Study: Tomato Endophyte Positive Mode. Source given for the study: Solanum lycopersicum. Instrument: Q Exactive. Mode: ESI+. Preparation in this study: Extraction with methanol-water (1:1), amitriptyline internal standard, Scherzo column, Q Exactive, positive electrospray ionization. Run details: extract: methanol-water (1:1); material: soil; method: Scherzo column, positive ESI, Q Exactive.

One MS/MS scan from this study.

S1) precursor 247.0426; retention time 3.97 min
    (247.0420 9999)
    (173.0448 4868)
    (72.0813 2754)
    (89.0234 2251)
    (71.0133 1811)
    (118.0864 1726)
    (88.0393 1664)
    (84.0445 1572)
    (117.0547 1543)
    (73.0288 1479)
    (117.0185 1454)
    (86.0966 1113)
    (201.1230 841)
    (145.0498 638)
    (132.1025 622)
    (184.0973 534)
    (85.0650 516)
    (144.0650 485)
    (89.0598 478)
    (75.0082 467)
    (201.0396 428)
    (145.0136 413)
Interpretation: Fragments with one fitting formula: 145.0498 C6H9O4+, 117.0547 C5H9O3+, 117.0185 C4H5O4+, 89.0598 C4H9O2+, 89.0234 C3H5O3+, 88.0393 C3H6NO2+, 84.0445 C4H6NO+, 75.0082 C2H3O3+, 73.0288 C3H5O2+, 71.0133 C3H3O2+. Often a marker: 84.0445 (glutamate or glutamine fragment); isomers are possible.
